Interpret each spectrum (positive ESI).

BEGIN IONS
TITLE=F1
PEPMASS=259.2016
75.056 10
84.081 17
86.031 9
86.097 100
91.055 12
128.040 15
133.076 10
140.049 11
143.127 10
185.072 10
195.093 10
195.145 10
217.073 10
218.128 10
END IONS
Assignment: Formula candidates: C13H27N2O3+ 0.19. Low-mass fragments fit 86.097 C5H12N+, 84.081 C5H10N+, 75.056 C2H7N2O+. Commonly read as 86.097 (leucine or isoleucine immonium), 84.081 (lysine or pipecolate immonium), though other structures fit. Eluted at 2.5 min.

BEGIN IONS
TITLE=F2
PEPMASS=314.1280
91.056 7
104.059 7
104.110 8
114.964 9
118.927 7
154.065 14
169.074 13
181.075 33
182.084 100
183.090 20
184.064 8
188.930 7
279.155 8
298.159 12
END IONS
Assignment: Losses from the precursor: C5H8O4 to 182.084. Eluted at 2.6 min.

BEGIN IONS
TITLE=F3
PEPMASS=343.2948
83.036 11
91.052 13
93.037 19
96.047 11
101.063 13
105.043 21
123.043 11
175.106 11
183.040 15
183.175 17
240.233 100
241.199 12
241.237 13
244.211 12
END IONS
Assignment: Best ion formula, uncertain: C19H39N2O3+. Class: Carboxylic acids and derivatives. Eluted at 3.0 min.
Assigned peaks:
105.043 = C6H5N2+
123.043 = C7H7O2+
183.175 = C12H23O+
240.233 = C15H30NO+

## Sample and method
Listed for the study as a whole: Mus musculus, Trypanosoma cruzi
MS platform: maXis
Title: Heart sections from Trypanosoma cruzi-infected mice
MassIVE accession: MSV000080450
